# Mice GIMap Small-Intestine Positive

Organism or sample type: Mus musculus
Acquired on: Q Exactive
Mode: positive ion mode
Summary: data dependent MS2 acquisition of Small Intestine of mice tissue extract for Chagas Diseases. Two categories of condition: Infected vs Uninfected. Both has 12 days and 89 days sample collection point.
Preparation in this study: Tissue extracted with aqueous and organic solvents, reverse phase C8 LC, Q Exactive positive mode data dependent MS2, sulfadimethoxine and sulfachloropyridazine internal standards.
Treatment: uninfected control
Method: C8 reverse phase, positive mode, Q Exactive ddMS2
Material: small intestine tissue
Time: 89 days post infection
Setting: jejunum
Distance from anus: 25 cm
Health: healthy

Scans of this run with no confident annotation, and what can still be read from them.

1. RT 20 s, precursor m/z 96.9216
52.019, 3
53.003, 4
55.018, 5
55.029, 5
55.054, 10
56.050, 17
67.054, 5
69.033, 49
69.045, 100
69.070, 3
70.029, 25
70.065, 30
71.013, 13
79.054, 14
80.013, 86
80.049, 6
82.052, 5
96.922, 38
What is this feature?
No annotation.

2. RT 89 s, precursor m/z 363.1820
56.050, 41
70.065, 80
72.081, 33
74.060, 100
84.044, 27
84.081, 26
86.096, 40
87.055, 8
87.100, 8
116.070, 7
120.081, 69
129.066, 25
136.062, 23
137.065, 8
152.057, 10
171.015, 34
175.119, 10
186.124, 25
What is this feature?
Fragments with one fitting formula: 136.062 C5H6N5+, 129.066 C5H9N2O2+, 120.081 C8H10N+, 116.070 C5H10NO2+, 87.055 C3H7N2O+, 86.096 C5H12N+, 84.081 C5H10N+, 84.044 C4H6NO+, 74.060 C3H8NO+, 72.081 C4H10N+, 70.065 C4H8N+, 56.050 C3H6N+.

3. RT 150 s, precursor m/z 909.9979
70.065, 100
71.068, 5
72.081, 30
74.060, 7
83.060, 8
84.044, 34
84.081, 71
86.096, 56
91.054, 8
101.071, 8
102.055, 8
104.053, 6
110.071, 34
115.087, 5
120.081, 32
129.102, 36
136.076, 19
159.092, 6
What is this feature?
Fragments with one fitting formula: 159.092 C10H11N2+, 136.076 C8H10NO+, 129.102 C6H13N2O+, 120.081 C8H10N+, 115.087 C5H11N2O+, 110.071 C5H8N3+, 102.055 C4H8NO2+, 101.071 C4H9N2O+, 91.054 C7H7+, 86.096 C5H12N+, 84.081 C5H10N+, 84.044 C4H6NO+, 83.060 C4H7N2+, 74.060 C3H8NO+, 72.081 C4H10N+, 70.065 C4H8N+.

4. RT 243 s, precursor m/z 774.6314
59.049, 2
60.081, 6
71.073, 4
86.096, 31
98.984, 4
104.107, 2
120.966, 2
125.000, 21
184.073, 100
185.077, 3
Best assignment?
Fragments with one fitting formula: 86.096 C5H12N+, 60.081 C3H10N+.

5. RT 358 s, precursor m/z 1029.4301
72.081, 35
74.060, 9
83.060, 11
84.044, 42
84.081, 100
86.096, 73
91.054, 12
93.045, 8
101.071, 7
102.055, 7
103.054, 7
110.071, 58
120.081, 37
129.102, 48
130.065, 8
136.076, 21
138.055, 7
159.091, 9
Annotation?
Best ion formula, uncertain: C50H65N10O10S2+. (p = 0.61).
Ranked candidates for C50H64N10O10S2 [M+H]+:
CC(N)C(=O)NC1CSSCC(C(=O)NC(C(=O)O)C(C)C)NC(=O)C(Cc2ccc(O)cc2)NC(=O)C(CCCCN)NC(=O)C2Cc3c([nH]c4ccccc34)CN2C(=O)C(Cc2ccccc2)NC1=O 23%
CC(N)C(=O)NC1CSSCC(C(=O)NC(C(=O)O)C(C)C)NC(=O)C(Cc2ccc(O)cc2)NC(=O)C(CCCCN)N2Cc3[nH]c4ccccc4c3CC(NC(=O)C(Cc3ccccc3)NC1=O)C2=O 7%
something else 70%
Assigned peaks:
159.091: C10H11N2+
138.055: C7H8NO2+
136.076: C8H10NO+
130.065: C9H8N+
129.102: C6H13N2O+
120.081: C8H10N+
110.071: C5H8N3+
103.054: C8H7+
102.055: C4H8NO2+
101.071: C4H9N2O+
93.045: C5H5N2+
91.054: C7H7+
86.096: C5H12N+
84.081: C5H10N+
84.044: C4H6NO+
83.060: C4H7N2+
74.060: C3H8NO+
72.081: C4H10N+

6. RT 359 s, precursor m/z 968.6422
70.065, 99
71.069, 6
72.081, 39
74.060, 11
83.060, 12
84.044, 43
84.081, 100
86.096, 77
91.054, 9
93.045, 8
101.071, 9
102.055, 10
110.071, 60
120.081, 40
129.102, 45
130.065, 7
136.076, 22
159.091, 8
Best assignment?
Fragments with one fitting formula: 159.091 C10H11N2+, 136.076 C8H10NO+, 130.065 C9H8N+, 129.102 C6H13N2O+, 120.081 C8H10N+, 110.071 C5H8N3+, 102.055 C4H8NO2+, 101.071 C4H9N2O+, 93.045 C5H5N2+, 91.054 C7H7+, 86.096 C5H12N+, 84.081 C5H10N+, 84.044 C4H6NO+, 83.060 C4H7N2+, 74.060 C3H8NO+, 72.081 C4H10N+, 70.065 C4H8N+.

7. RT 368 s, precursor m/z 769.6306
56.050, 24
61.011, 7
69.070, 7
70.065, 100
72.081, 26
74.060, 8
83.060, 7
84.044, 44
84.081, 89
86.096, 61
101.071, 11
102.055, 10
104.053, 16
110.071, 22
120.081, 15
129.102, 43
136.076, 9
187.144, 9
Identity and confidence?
Fragments with one fitting formula: 136.076 C8H10NO+, 129.102 C6H13N2O+, 120.081 C8H10N+, 110.071 C5H8N3+, 102.055 C4H8NO2+, 101.071 C4H9N2O+, 86.096 C5H12N+, 84.081 C5H10N+, 84.044 C4H6NO+, 83.060 C4H7N2+, 74.060 C3H8NO+, 72.081 C4H10N+, 70.065 C4H8N+, 69.070 C5H9+, 56.050 C3H6N+.

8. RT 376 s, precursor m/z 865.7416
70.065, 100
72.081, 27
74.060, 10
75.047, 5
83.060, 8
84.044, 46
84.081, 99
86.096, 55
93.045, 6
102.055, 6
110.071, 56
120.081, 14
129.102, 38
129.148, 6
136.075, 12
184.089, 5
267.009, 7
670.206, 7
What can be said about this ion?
Fragments with one fitting formula: 136.075 C8H10NO+, 129.102 C6H13N2O+, 120.081 C8H10N+, 110.071 C5H8N3+, 102.055 C4H8NO2+, 93.045 C5H5N2+, 86.096 C5H12N+, 84.081 C5H10N+, 84.044 C4H6NO+, 83.060 C4H7N2+, 74.060 C3H8NO+, 72.081 C4H10N+, 70.065 C4H8N+.

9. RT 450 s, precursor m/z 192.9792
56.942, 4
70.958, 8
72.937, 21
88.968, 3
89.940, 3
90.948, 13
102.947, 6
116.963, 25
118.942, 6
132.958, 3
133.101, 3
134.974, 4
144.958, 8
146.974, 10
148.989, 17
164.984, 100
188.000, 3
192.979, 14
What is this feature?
Reads as iron adduct ion (FeC4H9O5+). (p = 0.93)
